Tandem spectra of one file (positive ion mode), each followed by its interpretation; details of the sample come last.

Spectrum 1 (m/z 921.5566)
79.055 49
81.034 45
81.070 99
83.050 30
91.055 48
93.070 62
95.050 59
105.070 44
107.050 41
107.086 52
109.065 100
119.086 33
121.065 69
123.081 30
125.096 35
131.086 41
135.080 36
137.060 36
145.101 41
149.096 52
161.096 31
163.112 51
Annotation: Ion formula probably C50H81O15+. Estimated probability 0.55. RT = 8.9 min.
Peaks: m/z 79.055 C6H7+; m/z 81.034 C5H5O+; m/z 81.070 C6H9+; m/z 83.050 C5H7O+; m/z 91.055 C7H7+; m/z 93.070 C7H9+; m/z 95.050 C6H7O+; m/z 105.070 C8H9+; m/z 107.050 C7H7O+; m/z 107.086 C8H11+; m/z 109.065 C7H9O+; m/z 119.086 C9H11+; m/z 121.065 C8H9O+; m/z 125.096 C8H13O+; m/z 131.086 C10H11+; m/z 137.060 C8H9O2+; m/z 145.101 C11H13+; m/z 161.096 C11H13O+; m/z 163.112 C11H15O+

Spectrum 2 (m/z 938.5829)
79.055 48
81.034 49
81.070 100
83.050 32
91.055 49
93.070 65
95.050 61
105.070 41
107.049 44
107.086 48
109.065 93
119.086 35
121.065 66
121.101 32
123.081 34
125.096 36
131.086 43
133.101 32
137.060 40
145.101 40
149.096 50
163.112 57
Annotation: Ion C50H84NO15+, likely [M+NH4]+ of C50H80O15; structure open. Estimated probability 0.82. RT = 8.9 min.
Peaks: m/z 79.055 C6H7+; m/z 81.034 C5H5O+; m/z 81.070 C6H9+; m/z 83.050 C5H7O+; m/z 91.055 C7H7+; m/z 93.070 C7H9+; m/z 95.050 C6H7O+; m/z 105.070 C8H9+; m/z 107.049 C7H7O+; m/z 107.086 C8H11+; m/z 109.065 C7H9O+; m/z 119.086 C9H11+; m/z 121.065 C8H9O+; m/z 125.096 C8H13O+; m/z 131.086 C10H11+; m/z 137.060 C8H9O2+; m/z 145.101 C11H13+; m/z 163.112 C11H15O+

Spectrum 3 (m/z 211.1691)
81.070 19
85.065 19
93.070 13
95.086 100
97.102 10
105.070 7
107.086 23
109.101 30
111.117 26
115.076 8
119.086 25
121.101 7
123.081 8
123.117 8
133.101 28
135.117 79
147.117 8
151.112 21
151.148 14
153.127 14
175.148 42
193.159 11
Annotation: Ion C13H23O2+, likely [M+H]+ of C13H22O2; structure open. Estimated probability 0.80. RT = 8.9 min.
Peaks: m/z 81.070 C6H9+; m/z 85.065 C5H9O+; m/z 93.070 C7H9+; m/z 95.086 C7H11+; m/z 97.102 C7H13+; m/z 105.070 C8H9+; m/z 107.086 C8H11+; m/z 109.101 C8H13+; m/z 111.117 C8H15+; m/z 115.076 C6H11O2+; m/z 151.112 C10H15O+; m/z 151.148 C11H19+; m/z 153.127 C10H17O+; m/z 175.148 C13H19+; m/z 193.159 C13H21O+

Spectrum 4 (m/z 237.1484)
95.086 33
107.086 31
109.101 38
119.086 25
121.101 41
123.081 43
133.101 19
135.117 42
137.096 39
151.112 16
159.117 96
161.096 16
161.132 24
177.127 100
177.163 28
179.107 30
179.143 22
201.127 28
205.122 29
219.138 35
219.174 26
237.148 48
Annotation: Ion C14H21O3+, likely [M+H]+ of C14H20O3; structure open. Estimated probability 0.78. RT = 9.1 min.
Candidates for C14H20O3 [M+H]+, with the chance of each: CC(=O)C=C(C)C12OOC(C=C1C)CC2(C)C: 16%; CC(=O)C=C(C)C12OC1(C)C1OC1CC2(C)C: 5%; CC(=O)C=CC12OC1(C)C1(CCC2(C)C)CO1: 3%; something else: 76%
Peaks: m/z 95.086 C7H11+; m/z 107.086 C8H11+; m/z 109.101 C8H13+; m/z 119.086 C9H11+; m/z 151.112 C10H15O+; m/z 159.117 C12H15+; m/z 161.096 C11H13O+; m/z 161.132 C12H17+; m/z 177.127 C12H17O+; m/z 179.107 C11H15O2+; m/z 179.143 C12H19O+; m/z 201.127 C14H17O+; m/z 205.122 C13H17O2+; m/z 219.138 C14H19O2+; m/z 237.148 C14H21O3+ precursor

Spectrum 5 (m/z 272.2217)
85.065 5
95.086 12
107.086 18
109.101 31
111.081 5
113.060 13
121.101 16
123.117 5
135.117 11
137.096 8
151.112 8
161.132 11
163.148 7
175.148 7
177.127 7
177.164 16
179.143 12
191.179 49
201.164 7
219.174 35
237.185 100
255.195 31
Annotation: Ion C15H30NO3+, likely [M+NH4]+ of C15H26O3; structure open. Estimated probability 0.99. RT = 9.1 min.
Peaks: m/z 85.065 C5H9O+; m/z 95.086 C7H11+; m/z 107.086 C8H11+; m/z 109.101 C8H13+; m/z 111.081 C7H11O+; m/z 113.060 C6H9O2+; m/z 161.132 C12H17+; m/z 163.148 C12H19+; m/z 175.148 C13H19+; m/z 177.127 C12H17O+; m/z 177.164 C13H21+; m/z 179.143 C12H19O+; m/z 191.179 C14H23+; m/z 201.164 C15H21+

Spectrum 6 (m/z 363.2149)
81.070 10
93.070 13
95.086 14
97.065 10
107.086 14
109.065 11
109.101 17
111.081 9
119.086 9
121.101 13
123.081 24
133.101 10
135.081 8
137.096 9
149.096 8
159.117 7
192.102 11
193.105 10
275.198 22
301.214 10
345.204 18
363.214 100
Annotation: Ion formula probably C19H32NaO5+. Another ion of the same compound would help confirm this. Estimated probability 0.78. RT = 9.2 min.
Peaks: m/z 81.070 C6H9+; m/z 93.070 C7H9+; m/z 95.086 C7H11+; m/z 97.065 C6H9O+; m/z 107.086 C8H11+; m/z 109.065 C7H9O+; m/z 109.101 C8H13+; m/z 111.081 C7H11O+; m/z 119.086 C9H11+; m/z 159.117 C12H15+; m/z 363.214 C19H32NaO5+ precursor

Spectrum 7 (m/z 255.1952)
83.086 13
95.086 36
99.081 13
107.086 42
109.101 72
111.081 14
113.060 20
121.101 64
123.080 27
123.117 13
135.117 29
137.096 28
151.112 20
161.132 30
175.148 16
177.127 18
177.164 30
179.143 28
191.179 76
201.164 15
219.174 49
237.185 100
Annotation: Ion C15H27O3+, likely [M+H]+ of C15H26O3; structure open. Estimated probability 0.87. RT = 9.2 min.
Peaks: m/z 83.086 C6H11+; m/z 95.086 C7H11+; m/z 99.081 C6H11O+; m/z 107.086 C8H11+; m/z 109.101 C8H13+; m/z 111.081 C7H11O+; m/z 113.060 C6H9O2+; m/z 151.112 C10H15O+; m/z 161.132 C12H17+; m/z 175.148 C13H19+; m/z 177.127 C12H17O+; m/z 177.164 C13H21+; m/z 179.143 C12H19O+; m/z 191.179 C14H23+; m/z 201.164 C15H21+; m/z 219.174 C15H23O+

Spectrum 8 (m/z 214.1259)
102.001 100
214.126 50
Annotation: Likely Octhilinone, CCCCCCCCn1sccc1=O (C11H19NOS, [M+H]+). A better scan would help confirm this. Estimated probability 0.88. RT = 9.4 min.
Candidates for C11H19NOS [M+H]+, with the chance of each: Octhilinone, CCCCCCCCn1sccc1=O: 88%; something else: 12%
Peaks: m/z 102.001 C3H4NOS+; m/z 214.126 C11H20NOS+ precursor

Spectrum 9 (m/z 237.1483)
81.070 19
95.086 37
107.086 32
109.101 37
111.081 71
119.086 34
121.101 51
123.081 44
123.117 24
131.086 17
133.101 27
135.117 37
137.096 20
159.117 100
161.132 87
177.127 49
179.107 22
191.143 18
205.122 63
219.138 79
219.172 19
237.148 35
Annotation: Ion C14H21O3+, likely [M+H]+ of C14H20O3; structure open. Estimated probability 0.76. RT = 9.4 min.
Peaks: m/z 81.070 C6H9+; m/z 95.086 C7H11+; m/z 107.086 C8H11+; m/z 109.101 C8H13+; m/z 111.081 C7H11O+; m/z 119.086 C9H11+; m/z 131.086 C10H11+; m/z 159.117 C12H15+; m/z 161.132 C12H17+; m/z 177.127 C12H17O+; m/z 179.107 C11H15O2+; m/z 191.143 C13H19O+; m/z 205.122 C13H17O2+; m/z 219.138 C14H19O2+; m/z 237.148 C14H21O3+ precursor

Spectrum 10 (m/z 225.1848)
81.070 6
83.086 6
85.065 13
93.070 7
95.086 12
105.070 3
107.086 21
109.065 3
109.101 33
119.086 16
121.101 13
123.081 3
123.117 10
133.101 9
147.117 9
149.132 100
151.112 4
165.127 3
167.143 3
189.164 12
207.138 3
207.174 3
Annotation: Ion C14H25O2+, likely [M+H]+ of C14H24O2; structure open. Estimated probability 0.74. RT = 9.5 min.
Peaks: m/z 81.070 C6H9+; m/z 83.086 C6H11+; m/z 85.065 C5H9O+; m/z 93.070 C7H9+; m/z 95.086 C7H11+; m/z 107.086 C8H11+; m/z 109.101 C8H13+; m/z 119.086 C9H11+; m/z 149.132 C11H17+; m/z 151.112 C10H15O+; m/z 189.164 C14H21+

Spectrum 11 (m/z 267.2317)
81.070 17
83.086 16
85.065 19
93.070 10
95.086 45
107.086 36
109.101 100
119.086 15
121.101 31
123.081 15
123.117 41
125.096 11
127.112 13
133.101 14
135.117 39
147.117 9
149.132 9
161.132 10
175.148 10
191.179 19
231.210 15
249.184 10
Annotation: Ion C17H31O2+, likely [M+H]+ of C17H30O2; structure open. Estimated probability 0.80. RT = 9.5 min.
Peaks: m/z 81.070 C6H9+; m/z 83.086 C6H11+; m/z 85.065 C5H9O+; m/z 93.070 C7H9+; m/z 95.086 C7H11+; m/z 107.086 C8H11+; m/z 109.101 C8H13+; m/z 119.086 C9H11+; m/z 125.096 C8H13O+; m/z 127.112 C8H15O+; m/z 149.132 C11H17+; m/z 191.179 C14H23+

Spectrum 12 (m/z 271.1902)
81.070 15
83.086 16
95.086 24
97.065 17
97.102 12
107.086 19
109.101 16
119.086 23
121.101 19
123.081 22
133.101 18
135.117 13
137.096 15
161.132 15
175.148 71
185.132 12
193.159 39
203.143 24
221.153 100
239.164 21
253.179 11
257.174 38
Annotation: A weak lead: FA 14:2;O2 methyl ester, C15H26O4, [M+H]+. Estimated probability 0.53. RT = 9.5 min.
Peaks: m/z 81.070 C6H9+; m/z 83.086 C6H11+; m/z 95.086 C7H11+; m/z 97.065 C6H9O+; m/z 97.102 C7H13+; m/z 107.086 C8H11+; m/z 109.101 C8H13+; m/z 119.086 C9H11+; m/z 161.132 C12H17+; m/z 175.148 C13H19+; m/z 185.132 C14H17+; m/z 193.159 C13H21O+; m/z 203.143 C14H19O+; m/z 221.153 C14H21O2+

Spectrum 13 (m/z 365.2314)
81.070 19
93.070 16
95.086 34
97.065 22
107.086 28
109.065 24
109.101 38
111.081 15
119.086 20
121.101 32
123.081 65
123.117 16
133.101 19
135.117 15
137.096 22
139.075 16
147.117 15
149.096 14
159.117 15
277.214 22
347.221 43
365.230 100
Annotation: Small ions: 119.086 C9H11+, 111.081 C7H11O+, 109.101 C8H13+, 109.065 C7H9O+, 107.086 C8H11+, 97.065 C6H9O+, 95.086 C7H11+, 93.070 C7H9+, 81.070 C6H9+. RT = 9.5 min

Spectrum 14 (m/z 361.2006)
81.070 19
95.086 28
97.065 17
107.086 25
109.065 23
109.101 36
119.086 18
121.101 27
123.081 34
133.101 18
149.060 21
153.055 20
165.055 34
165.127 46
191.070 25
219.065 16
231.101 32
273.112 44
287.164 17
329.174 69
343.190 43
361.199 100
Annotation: Losses from the precursor: H2O to 343.190, CH4O to 329.174. Small ions: 119.086 C9H11+, 109.101 C8H13+, 109.065 C7H9O+, 107.086 C8H11+, 97.065 C6H9O+, 95.086 C7H11+, 81.070 C6H9+. RT = 9.6 min

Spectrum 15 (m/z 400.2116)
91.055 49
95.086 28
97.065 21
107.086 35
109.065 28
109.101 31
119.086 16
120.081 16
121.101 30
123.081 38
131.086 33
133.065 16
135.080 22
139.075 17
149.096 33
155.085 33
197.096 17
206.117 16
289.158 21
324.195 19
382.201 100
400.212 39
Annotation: Ion formula C23H30NO5+; adduct and structure open. Estimated probability 0.90. RT = 9.6 min.
Peaks: m/z 91.055 C7H7+; m/z 95.086 C7H11+; m/z 97.065 C6H9O+; m/z 107.086 C8H11+; m/z 109.065 C7H9O+; m/z 109.101 C8H13+; m/z 119.086 C9H11+; m/z 120.081 C8H10N+; m/z 131.086 C10H11+; m/z 133.065 C9H9O+; m/z 139.075 C8H11O2+; m/z 155.085 C12H11+; m/z 197.096 C14H13O+; m/z 206.117 C12H16NO2+; m/z 400.212 C23H30NO5+ precursor

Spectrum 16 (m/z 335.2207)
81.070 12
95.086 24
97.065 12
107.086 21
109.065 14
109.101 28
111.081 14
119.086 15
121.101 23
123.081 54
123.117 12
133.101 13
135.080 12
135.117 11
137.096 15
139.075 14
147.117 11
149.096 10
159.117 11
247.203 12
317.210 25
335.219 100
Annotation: Small ions: 119.086 C9H11+, 111.081 C7H11O+, 109.101 C8H13+, 109.065 C7H9O+, 107.086 C8H11+, 97.065 C6H9O+, 95.086 C7H11+, 81.070 C6H9+. RT = 9.7 min

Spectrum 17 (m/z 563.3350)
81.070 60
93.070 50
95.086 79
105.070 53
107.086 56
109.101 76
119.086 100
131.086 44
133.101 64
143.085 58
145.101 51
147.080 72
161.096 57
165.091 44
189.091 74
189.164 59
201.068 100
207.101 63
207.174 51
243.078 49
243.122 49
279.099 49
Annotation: Small ions: 143.085 C11H11+, 131.086 C10H11+, 119.086 C9H11+, 109.101 C8H13+, 107.086 C8H11+, 105.070 C8H9+, 95.086 C7H11+, 93.070 C7H9+, 81.070 C6H9+. RT = 9.7 min

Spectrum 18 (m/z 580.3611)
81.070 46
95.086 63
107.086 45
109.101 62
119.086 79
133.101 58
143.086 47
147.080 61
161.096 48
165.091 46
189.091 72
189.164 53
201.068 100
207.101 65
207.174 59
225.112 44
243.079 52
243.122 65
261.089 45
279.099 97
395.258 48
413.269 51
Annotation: Small ions: 143.086 C11H11+, 119.086 C9H11+, 109.101 C8H13+, 107.086 C8H11+, 95.086 C7H11+, 81.070 C6H9+. RT = 9.7 min

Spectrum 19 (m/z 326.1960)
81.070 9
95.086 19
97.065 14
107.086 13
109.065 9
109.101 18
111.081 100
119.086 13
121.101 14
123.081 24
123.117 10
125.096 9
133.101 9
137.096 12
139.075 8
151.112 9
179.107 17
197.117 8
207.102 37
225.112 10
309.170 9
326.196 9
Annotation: Ion C17H28NO5+, likely [M+NH4]+ of C17H24O5; structure open. Estimated probability 0.77. RT = 9.7 min.
Peaks: m/z 81.070 C6H9+; m/z 95.086 C7H11+; m/z 97.065 C6H9O+; m/z 107.086 C8H11+; m/z 109.065 C7H9O+; m/z 109.101 C8H13+; m/z 111.081 C7H11O+; m/z 119.086 C9H11+; m/z 125.096 C8H13O+; m/z 139.075 C8H11O2+; m/z 151.112 C10H15O+; m/z 179.107 C11H15O2+; m/z 197.117 C11H17O3+; m/z 207.102 C12H15O3+; m/z 309.170 C17H25O5+; m/z 326.196 C17H28NO5+ precursor

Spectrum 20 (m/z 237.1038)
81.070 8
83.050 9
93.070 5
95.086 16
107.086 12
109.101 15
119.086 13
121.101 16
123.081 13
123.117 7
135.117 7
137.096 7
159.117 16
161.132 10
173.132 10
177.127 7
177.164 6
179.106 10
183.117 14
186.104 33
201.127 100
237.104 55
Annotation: Ion formula probably C14H18ClO+. Estimated probability 0.65. RT = 9.9 min.
Peaks: m/z 81.070 C6H9+; m/z 83.050 C5H7O+; m/z 93.070 C7H9+; m/z 95.086 C7H11+; m/z 107.086 C8H11+; m/z 109.101 C8H13+; m/z 119.086 C9H11+; m/z 159.117 C12H15+; m/z 161.132 C12H17+; m/z 173.132 C13H17+; m/z 177.127 C12H17O+; m/z 183.117 C14H15+; m/z 201.127 C14H17O+; m/z 237.104 C14H18ClO+ precursor

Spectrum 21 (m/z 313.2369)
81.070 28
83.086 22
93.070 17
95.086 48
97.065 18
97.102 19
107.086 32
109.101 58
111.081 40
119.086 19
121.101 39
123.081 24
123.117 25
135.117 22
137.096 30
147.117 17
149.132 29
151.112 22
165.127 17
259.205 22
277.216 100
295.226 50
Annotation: Ion C18H33O4+, likely [M+H]+ of C18H32O4; structure open. Estimated probability 0.77. RT = 9.9 min.
Peaks: m/z 81.070 C6H9+; m/z 83.086 C6H11+; m/z 93.070 C7H9+; m/z 95.086 C7H11+; m/z 97.065 C6H9O+; m/z 97.102 C7H13+; m/z 107.086 C8H11+; m/z 109.101 C8H13+; m/z 111.081 C7H11O+; m/z 119.086 C9H11+; m/z 149.132 C11H17+; m/z 151.112 C10H15O+; m/z 165.127 C11H17O+; m/z 259.205 C18H27O+

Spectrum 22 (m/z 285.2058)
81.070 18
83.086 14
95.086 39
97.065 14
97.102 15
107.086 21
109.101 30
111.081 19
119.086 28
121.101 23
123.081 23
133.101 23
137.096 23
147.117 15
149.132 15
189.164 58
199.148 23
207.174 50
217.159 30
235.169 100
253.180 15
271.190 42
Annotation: Ion C16H29O4+, likely [M+H]+ of C16H28O4; structure open. Estimated probability 0.88. RT = 10.0 min.
Peaks: m/z 81.070 C6H9+; m/z 83.086 C6H11+; m/z 95.086 C7H11+; m/z 97.065 C6H9O+; m/z 97.102 C7H13+; m/z 107.086 C8H11+; m/z 109.101 C8H13+; m/z 111.081 C7H11O+; m/z 119.086 C9H11+; m/z 149.132 C11H17+; m/z 189.164 C14H21+; m/z 199.148 C15H19+; m/z 207.174 C14H23O+; m/z 217.159 C15H21O+; m/z 235.169 C15H23O2+; m/z 253.180 C15H25O3+

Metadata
Source given for the study: environmental samples
MS platform: Q Exactive
Sample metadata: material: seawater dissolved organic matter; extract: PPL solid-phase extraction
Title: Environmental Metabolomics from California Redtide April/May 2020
